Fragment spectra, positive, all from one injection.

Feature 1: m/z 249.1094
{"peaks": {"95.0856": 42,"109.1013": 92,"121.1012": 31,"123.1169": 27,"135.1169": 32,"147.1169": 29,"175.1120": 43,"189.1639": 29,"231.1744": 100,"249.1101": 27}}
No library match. No confident formula. By mass alone: 147.1169 C11H15+, 135.1169 C10H15+, 123.1169 C9H15+, 121.1012 C9H13+, 109.1013 C8H13+, 95.0856 C7H11+. Eluted at 17.9 min.

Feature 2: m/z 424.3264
{"peaks": {"57.0338": [100, "C3H5O+"],"59.0494": [26, "C3H7O+"],"81.0698": 3,"99.0806": [19, "C6H11O+"],"101.0962": 3,"115.0755": [14, "C6H11O2+"],"117.0913": [7, "C6H13O2+"],"157.1225": [24, "C9H17O2+"],"277.2159": 3,"339.2426": 4}}
Tentatively C=CCOCC(C)OCC(C)OCC(C)OCC(C)OCC(C)OCC(C)O (C21H42O7, [M+NH4]+). Estimated probability 0.60. Eluted at 18.1 min.
Candidates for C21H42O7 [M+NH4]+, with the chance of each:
- C=CCOCC(C)OCC(C)OCC(C)OCC(C)OCC(C)OCC(C)O: 0.60
- C=CCOC(C)COC(C)COC(C)COC(C)COC(C)COC(C)CO (in silico): 0.03
- not listed: 0.37

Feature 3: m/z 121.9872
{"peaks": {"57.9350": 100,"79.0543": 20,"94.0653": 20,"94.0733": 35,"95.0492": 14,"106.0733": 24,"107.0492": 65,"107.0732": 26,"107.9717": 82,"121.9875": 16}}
Likely inorganic or metal-containing ion. This scan alone may not settle the call. Estimated probability 0.78. Eluted at 17.9 min.

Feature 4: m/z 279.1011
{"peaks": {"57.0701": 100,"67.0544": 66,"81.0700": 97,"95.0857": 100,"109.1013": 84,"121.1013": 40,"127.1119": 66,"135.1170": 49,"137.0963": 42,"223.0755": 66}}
Tentative composition C18H15O3+. This scan alone may not settle the call. Eluted at 18.3 min.

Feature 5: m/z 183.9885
{"peaks": {"165.9782": [100, "C7H4NS2+ loss of H2O"],"183.9887": [80, "C7H6NOS2+ precursor"]}}
Ion C7H6NOS2+, likely [M+H]+ of C7H5NOS2; structure open. Estimated probability 0.84. Eluted at 17.9 min.

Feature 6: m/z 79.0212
{"peaks": {"61.0108": [21, "C2H5S+ loss of H2O"],"62.0186": 5,"62.9901": 2,"63.9979": 63,"79.0212": [100, "C2H7OS+ precursor"]}}
C2H6OS, seen as [M+H]+; assigned to Dimethyl sulfoxide, C[S+](C)[O-]. Estimated probability 0.90. Eluted at 17.6 min.
Candidates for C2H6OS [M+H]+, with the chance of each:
- Dimethyl sulfoxide, C[S+](C)[O-]: 0.90
- not listed: 0.10

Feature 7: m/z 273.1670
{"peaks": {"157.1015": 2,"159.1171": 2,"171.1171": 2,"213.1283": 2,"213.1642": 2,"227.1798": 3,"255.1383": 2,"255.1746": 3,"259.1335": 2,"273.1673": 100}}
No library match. No confident formula. By mass alone: 171.1171 C13H15+, 159.1171 C12H15+, 157.1015 C12H13+. Eluted at 18.2 min.

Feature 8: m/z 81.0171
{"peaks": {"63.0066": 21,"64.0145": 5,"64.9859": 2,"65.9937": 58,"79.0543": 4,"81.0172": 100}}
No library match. No confident formula. Neutral losses: H2O to 63.0066. Eluted at 18.5 min.

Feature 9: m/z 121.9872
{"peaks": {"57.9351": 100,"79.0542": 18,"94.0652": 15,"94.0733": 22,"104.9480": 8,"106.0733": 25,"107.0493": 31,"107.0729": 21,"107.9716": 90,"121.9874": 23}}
Likely inorganic or metal-containing ion. This scan alone may not settle the call. Estimated probability 0.78. Eluted at 18.5 min.

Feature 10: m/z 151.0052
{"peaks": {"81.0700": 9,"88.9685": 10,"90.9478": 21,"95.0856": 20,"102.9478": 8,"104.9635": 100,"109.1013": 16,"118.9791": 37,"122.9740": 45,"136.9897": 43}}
Likely inorganic or metal-containing ion. Estimated probability 0.80. Eluted at 18.5 min.

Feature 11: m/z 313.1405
{"peaks": {"81.0700": [8, "C6H9+"],"95.0857": [11, "C7H11+"],"109.1014": [10, "C8H13+"],"135.1168": [7, "C10H15+"],"178.9456": 8,"180.1464": 7,"278.2198": 15,"295.1719": 17,"296.2310": 9,"313.1412": [100, "C17H22NaO4+ precursor"]}}
Ion formula C17H22NaO4+; adduct and structure open. Another ion of the same compound would help confirm this. Estimated probability 0.96. Eluted at 18.1 min.

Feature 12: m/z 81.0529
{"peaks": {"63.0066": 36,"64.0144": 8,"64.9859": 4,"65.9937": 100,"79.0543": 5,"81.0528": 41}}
Tentative composition C5H6N+. The selected precursor is its M+1 isotope peak. Eluted at 18.2 min.

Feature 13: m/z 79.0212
{"peaks": {"61.0108": [21, "C2H5S+ loss of H2O"],"62.0187": 5,"62.9901": 2,"63.9979": 62,"79.0213": [100, "C2H7OS+ precursor"]}}
C2H6OS, seen as [M+H]+; assigned to Dimethyl sulfoxide, C[S+](C)[O-]. Estimated probability 0.90. Eluted at 18.5 min.
Candidates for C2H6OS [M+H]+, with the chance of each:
- Dimethyl sulfoxide, C[S+](C)[O-]: 0.90
- not listed: 0.10

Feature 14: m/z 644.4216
{"peaks": {"57.0338": 2,"59.0494": [69, "C3H7O+"],"87.0442": 2,"103.0755": [18, "C5H11O2+"],"117.0911": [10, "C6H13O2+"],"131.0704": [100, "C6H11O3+"],"175.1331": 3,"189.1124": 3}}
Ion C30H62NO13+, likely [M+NH4]+ of C30H58O13; structure open. Estimated probability 0.89. Eluted at 18.2 min.

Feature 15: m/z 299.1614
{"peaks": {"62.9820": 10,"69.0700": [4, "C5H9+"],"81.0700": [3, "C6H9+"],"95.0857": [3, "C7H11+"],"107.0858": [4, "C8H11+"],"109.1013": [4, "C8H13+"],"253.1603": 5,"253.1952": 4,"281.1552": 7,"299.1620": [100, "C17H24NaO3+ precursor"]}}
Tentative composition C17H24NaO3+. Another ion of the same compound would help confirm this. Estimated probability 0.90. Eluted at 18.5 min.

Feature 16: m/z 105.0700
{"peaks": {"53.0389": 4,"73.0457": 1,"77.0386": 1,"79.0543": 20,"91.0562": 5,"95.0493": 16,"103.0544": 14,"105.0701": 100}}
Ion formula C8H9+; adduct and structure open. Eluted at 17.8 min.

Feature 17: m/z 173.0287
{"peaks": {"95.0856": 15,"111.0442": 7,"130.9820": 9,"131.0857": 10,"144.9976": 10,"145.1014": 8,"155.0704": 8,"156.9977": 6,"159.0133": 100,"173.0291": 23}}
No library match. No confident formula. By mass alone: 111.0442 C6H7O2+. Eluted at 18.1 min.

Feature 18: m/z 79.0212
{"peaks": {"61.0108": [22, "C2H5S+ loss of H2O"],"62.0186": 5,"62.9901": 2,"63.9979": 63,"79.0212": [100, "C2H7OS+ precursor"]}}
C2H6OS, seen as [M+H]+; assigned to Dimethyl sulfoxide, C[S+](C)[O-]. Estimated probability 0.90. Eluted at 17.9 min.
Candidates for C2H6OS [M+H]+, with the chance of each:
- Dimethyl sulfoxide, C[S+](C)[O-]: 0.90
- not listed: 0.10

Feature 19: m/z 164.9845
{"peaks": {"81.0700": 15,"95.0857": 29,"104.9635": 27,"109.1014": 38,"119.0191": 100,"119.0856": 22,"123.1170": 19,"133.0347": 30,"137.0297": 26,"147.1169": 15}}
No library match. No confident formula. Neutral losses: C2H4O2 to 104.9635. Eluted at 18.3 min.

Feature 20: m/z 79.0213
{"peaks": {"61.0108": [21, "C2H5S+ loss of H2O"],"62.0187": 6,"62.9901": 2,"63.9979": 64,"79.0213": [100, "C2H7OS+ precursor"]}}
C2H6OS, seen as [M+H]+; assigned to Dimethyl sulfoxide, C[S+](C)[O-]. Estimated probability 0.90. Eluted at 18.3 min.
Candidates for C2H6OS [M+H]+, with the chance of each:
- Dimethyl sulfoxide, C[S+](C)[O-]: 0.90
- not listed: 0.10

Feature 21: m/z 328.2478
{"peaks": {"57.0701": [32, "C4H9+"],"81.0700": [36, "C6H9+"],"95.0856": [34, "C7H11+"],"107.0857": [35, "C8H11+"],"109.1014": [31, "C8H13+"],"121.1014": [41, "C9H13+"],"135.0806": [34, "C9H11O+"],"149.0964": [31, "C10H13O+"],"247.2055": [100, "C17H27O+ loss of CH7NO3"],"275.2005": [46, "C18H27O2+ loss of 2 H2O + NH3"]}}
Tentative composition C18H34NO4+. Estimated probability 0.87. Eluted at 17.9 min.
Candidates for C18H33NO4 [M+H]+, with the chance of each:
- 10-nitrooleic acid, CCCCCCCCC(=CCCCCCCCC(=O)O)[N+](=O)[O-]: 0.10
- not listed: 0.90

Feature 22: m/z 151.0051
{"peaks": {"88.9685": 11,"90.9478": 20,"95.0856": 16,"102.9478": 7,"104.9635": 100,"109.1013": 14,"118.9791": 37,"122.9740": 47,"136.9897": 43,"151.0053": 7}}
Likely inorganic or metal-containing ion. Estimated probability 0.80. Eluted at 18.1 min.

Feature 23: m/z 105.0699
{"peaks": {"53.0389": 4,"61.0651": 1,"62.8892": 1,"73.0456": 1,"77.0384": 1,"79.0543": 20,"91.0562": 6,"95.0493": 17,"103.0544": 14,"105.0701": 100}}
Ion formula C8H9+; adduct and structure open. Possibly formed in the source. Eluted at 18.4 min.

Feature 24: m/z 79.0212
{"peaks": {"61.0108": [22, "C2H5S+ loss of H2O"],"62.0186": 6,"62.9901": 2,"63.9979": 64,"79.0212": [100, "C2H7OS+ precursor"]}}
C2H6OS, seen as [M+H]+; assigned to Dimethyl sulfoxide, C[S+](C)[O-]. Estimated probability 0.90. Eluted at 18.1 min.
Candidates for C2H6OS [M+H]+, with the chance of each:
- Dimethyl sulfoxide, C[S+](C)[O-]: 0.90
- not listed: 0.10

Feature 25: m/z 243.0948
{"peaks": {"105.0336": [10, "C7H5O+"],"159.1169": 2,"173.1325": 2,"180.0632": [100, "C7H9F3NO+ loss of CH5NO2"],"197.0896": [28, "C7H12F3N2O+ loss of CH2O2"],"197.1325": 2,"215.1068": 3,"226.0811": 7,"243.0958": [10, "C8H14F3N2O3+ precursor"]}}
Tentative composition C8H14F3N2O3+. This spectrum alone may not be enough to confirm it. Estimated probability 0.54. Eluted at 17.7 min.
Candidates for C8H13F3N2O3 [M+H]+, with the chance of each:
- N(6)-trifluoroacetyl-lysine, NC(CCCCNC(=O)C(F)(F)F)C(=O)O: 0.28
- not listed: 0.72

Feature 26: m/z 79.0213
{"peaks": {"61.0108": [21, "C2H5S+ loss of H2O"],"62.0186": 5,"62.9901": 2,"63.9979": 63,"79.0212": [100, "C2H7OS+ precursor"]}}
C2H6OS, seen as [M+H]+; assigned to Dimethyl sulfoxide, C[S+](C)[O-]. Estimated probability 0.90. Eluted at 17.8 min.
Candidates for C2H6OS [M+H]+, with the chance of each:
- Dimethyl sulfoxide, C[S+](C)[O-]: 0.90
- not listed: 0.10

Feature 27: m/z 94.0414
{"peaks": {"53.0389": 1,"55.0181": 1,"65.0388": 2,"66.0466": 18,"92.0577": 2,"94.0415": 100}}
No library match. No confident formula. Neutral losses: CO to 66.0466. By mass alone: 65.0388 C5H5+. Eluted at 17.9 min.

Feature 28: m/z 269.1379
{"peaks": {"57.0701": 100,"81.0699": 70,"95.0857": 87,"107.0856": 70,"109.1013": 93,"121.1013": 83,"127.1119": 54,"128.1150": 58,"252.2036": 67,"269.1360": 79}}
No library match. Tentative formulas, best first: C14H21O5+ (score 0.21, explains 72%). Neutral losses: C6H10O5 to 107.0856. By mass alone: 127.1119 C8H15O+, 121.1013 C9H13+, 109.1013 C8H13+, 107.0856 C8H11+, 95.0857 C7H11+, 81.0699 C6H9+, 57.0701 C4H9+. Eluted at 17.7 min.

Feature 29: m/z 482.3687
{"peaks": {"57.0338": [100, "C3H5O+"],"59.0494": [29, "C3H7O+"],"81.0700": [5, "C6H9+"],"99.0806": [21, "C6H11O+"],"101.0962": 4,"115.0755": [15, "C6H11O2+"],"117.0911": [6, "C6H13O2+"],"157.1225": [26, "C9H17O2+"]}}
Ion C24H52NO8+, likely [M+NH4]+ of C24H48O8; structure open. Estimated probability 0.88. Eluted at 18.6 min.
Candidates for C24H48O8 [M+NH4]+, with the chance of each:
- C=CCOCC(C)OCC(C)OCC(C)OCC(C)OCC(C)OCC(C)OCC(C)O (in silico): 0.22
- not listed: 0.78

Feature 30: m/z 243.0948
{"peaks": {"91.0543": [18, "C7H7+"],"105.0336": [7, "C7H5O+"],"115.0543": 14,"165.0700": 16,"173.1325": 5,"180.0632": [100, "C7H9F3NO+ loss of CH5NO2"],"197.0896": [27, "C7H12F3N2O+ loss of CH2O2"],"215.0857": 6,"228.0934": 36,"243.0963": [10, "C8H14F3N2O3+ precursor"]}}
Tentatively N(6)-trifluoroacetyl-lysine, NC(CCCCNC(=O)C(F)(F)F)C(=O)O (C8H13F3N2O3, [M+H]+). Class: Carboxylic acids and derivatives. This scan alone may not settle the call. Estimated probability 0.58. Eluted at 18.4 min.
Candidates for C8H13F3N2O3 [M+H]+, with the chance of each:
- N(6)-trifluoroacetyl-lysine, NC(CCCCNC(=O)C(F)(F)F)C(=O)O: 0.58
- not listed: 0.42

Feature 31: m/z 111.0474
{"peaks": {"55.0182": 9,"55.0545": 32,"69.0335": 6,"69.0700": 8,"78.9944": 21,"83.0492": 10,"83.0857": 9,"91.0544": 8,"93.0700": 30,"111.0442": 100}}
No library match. No confident formula. Eluted at 17.9 min.

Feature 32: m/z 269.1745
{"peaks": {"71.0856": [10, "C5H11+"],"95.0856": [11, "C7H11+"],"99.0806": [15, "C6H11O+"],"107.0856": [12, "C8H11+"],"109.1015": [9, "C8H13+"],"135.1170": [59, "C10H15+"],"145.1013": [16, "C11H13+"],"163.1119": [25, "C11H15O+"],"191.1069": [100, "C12H15O2+ loss of C3H10O2"],"252.2039": 9}}
Ion C15H25O4+, likely [M+H]+ of C15H24O4; structure open. Estimated probability 0.79. Eluted at 18.2 min.

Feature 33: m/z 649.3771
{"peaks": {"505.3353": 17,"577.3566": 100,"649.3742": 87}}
Ion C30H58NaO13+, likely [M+Na]+ of C30H58O13; structure open. Class: Carboxylic acids and derivatives. This scan alone may not settle the call. Estimated probability 0.78. Eluted at 18.3 min.

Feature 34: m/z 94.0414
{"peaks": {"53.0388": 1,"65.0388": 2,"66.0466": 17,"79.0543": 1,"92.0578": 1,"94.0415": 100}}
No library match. No confident formula. Neutral losses: CO to 66.0466. By mass alone: 65.0388 C5H5+. Eluted at 18.4 min.

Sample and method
MS platform: Q Exactive HF
Study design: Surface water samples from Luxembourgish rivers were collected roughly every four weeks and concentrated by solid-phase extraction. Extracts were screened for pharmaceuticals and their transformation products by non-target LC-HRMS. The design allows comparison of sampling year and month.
Sample metadata: extract: solid-phase extraction (HLB disk), acetonitrile/water 10:90; setting: river, Luxembourg monitoring; method: LC-HRMS Q Exactive HF, positive mode; material: river surface water
Data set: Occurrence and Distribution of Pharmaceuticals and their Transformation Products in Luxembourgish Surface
